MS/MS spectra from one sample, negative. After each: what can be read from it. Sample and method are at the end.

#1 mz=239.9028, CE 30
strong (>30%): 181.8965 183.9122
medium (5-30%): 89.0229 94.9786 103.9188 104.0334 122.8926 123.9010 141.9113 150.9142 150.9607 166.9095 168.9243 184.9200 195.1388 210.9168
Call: Likely inorganic or metal-containing ion. Observed at 29.4 min.

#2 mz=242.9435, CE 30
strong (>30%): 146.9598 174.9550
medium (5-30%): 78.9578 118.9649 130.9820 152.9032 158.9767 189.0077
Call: Likely inorganic or metal-containing ion. A better scan would help confirm this. Observed at 30.0 min.

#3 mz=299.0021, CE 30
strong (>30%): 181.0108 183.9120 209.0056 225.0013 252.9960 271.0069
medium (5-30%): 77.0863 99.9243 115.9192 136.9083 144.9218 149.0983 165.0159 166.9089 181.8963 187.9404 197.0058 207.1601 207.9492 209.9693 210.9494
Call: Mass differences fit CO to 271.0069, C2H2O3 to 225.0013. Formula: undetermined. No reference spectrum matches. Observed at 29.5 min.

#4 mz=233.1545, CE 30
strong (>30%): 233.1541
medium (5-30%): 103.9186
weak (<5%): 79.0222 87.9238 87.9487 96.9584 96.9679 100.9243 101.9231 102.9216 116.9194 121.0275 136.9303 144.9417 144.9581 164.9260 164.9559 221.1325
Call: Likely inorganic or metal-containing ion. Observed at 28.1 min.

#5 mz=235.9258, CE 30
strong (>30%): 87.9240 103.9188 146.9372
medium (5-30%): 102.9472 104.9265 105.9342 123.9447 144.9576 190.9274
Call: Likely inorganic or metal-containing ion. Observed at 29.6 min.

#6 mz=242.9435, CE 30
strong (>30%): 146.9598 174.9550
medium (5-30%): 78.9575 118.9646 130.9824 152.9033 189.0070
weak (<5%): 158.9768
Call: Likely inorganic or metal-containing ion. A better scan would help confirm this. Observed at 28.4 min.

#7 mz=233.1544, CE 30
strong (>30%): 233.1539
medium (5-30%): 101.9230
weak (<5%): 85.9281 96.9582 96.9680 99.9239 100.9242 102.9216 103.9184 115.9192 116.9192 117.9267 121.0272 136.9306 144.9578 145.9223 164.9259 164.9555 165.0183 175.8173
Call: Likely inorganic or metal-containing ion. Observed at 29.7 min.

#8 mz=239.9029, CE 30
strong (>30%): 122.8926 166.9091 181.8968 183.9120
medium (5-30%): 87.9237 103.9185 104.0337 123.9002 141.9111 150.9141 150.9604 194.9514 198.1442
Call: Likely inorganic or metal-containing ion. Observed at 28.9 min.

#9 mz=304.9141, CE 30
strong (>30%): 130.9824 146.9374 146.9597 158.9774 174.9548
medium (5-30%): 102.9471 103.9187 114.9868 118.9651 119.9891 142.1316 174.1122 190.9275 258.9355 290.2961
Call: Likely inorganic or metal-containing ion. Observed at 29.5 min.

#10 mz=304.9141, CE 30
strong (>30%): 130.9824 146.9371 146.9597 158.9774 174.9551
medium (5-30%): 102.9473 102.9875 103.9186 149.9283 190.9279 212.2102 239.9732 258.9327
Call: Likely inorganic or metal-containing ion. Observed at 29.0 min.

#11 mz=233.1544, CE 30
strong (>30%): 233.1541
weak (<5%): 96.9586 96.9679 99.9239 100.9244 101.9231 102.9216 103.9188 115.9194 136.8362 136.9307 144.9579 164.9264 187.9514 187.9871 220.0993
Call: Likely inorganic or metal-containing ion. Observed at 28.9 min.

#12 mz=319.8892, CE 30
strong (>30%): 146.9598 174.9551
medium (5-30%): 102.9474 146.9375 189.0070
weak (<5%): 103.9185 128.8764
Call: Likely inorganic or metal-containing ion. Observed at 30.2 min.

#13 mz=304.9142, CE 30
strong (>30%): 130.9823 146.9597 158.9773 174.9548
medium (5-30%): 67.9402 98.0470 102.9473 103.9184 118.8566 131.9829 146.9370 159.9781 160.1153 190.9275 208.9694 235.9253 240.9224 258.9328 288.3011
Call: Likely inorganic or metal-containing ion. Observed at 28.1 min.

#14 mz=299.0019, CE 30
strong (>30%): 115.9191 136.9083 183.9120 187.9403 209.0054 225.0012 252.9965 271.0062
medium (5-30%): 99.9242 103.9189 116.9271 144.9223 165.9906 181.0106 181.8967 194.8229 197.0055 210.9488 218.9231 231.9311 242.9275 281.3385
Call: Mass differences fit CH2O2 to 252.9965, C2H2O3 to 225.0012. Formula: undetermined. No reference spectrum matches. Observed at 28.4 min.

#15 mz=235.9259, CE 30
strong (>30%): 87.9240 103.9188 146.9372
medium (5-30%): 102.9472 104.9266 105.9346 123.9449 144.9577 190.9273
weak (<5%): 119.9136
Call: Likely inorganic or metal-containing ion. Observed at 28.5 min.

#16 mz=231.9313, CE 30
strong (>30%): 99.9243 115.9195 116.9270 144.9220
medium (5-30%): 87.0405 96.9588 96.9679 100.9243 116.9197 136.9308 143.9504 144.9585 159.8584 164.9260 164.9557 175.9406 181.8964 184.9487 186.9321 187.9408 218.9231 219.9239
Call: Likely inorganic or metal-containing ion. Observed at 30.2 min.

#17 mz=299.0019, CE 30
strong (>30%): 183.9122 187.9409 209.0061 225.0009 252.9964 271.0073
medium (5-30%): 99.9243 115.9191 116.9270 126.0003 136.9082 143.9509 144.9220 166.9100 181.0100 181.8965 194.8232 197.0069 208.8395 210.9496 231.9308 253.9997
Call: Mass differences fit CO to 271.0073, CH2O2 to 252.9964. Formula: undetermined. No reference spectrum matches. Observed at 28.9 min.

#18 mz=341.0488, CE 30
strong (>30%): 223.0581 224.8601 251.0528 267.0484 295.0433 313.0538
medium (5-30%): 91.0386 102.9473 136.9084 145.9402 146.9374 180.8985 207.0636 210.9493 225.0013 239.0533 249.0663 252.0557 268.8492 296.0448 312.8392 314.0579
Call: Mass differences fit CO to 313.0538, CH2O2 to 295.0433, C2H2O3 to 267.0484. Formula: undetermined. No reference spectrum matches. Observed at 28.8 min.

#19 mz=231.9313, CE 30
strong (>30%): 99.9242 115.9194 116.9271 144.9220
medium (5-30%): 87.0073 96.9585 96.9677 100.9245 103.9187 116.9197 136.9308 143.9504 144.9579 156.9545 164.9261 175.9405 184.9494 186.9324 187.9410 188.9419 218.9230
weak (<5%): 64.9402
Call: Likely inorganic or metal-containing ion. Observed at 29.1 min.

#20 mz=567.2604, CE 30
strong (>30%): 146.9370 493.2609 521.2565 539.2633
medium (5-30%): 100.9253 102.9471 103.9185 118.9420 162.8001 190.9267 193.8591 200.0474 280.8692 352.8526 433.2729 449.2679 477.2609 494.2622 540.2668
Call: Mass differences fit CH2O2 to 521.2565, C2H2O3 to 493.2609. Formula: undetermined. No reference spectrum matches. Observed at 28.9 min.

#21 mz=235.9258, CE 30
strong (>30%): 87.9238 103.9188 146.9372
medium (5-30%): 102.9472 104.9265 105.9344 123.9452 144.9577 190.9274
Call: Likely inorganic or metal-containing ion. Observed at 30.1 min.

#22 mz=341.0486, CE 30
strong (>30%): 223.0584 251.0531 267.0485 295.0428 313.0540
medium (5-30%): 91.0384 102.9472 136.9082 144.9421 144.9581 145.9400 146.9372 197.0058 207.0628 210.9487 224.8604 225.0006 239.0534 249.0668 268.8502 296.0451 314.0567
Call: Mass differences fit CO to 313.0540, C2H2O3 to 267.0485. Formula: undetermined. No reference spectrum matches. Observed at 29.6 min.

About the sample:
Species named by the depositors: Reticulitermes speratus
MS platform: Q Exactive
Sample: tissue: Soldier midgut content; isolate: SMC_MT552; organism: Reticulitermes speratus
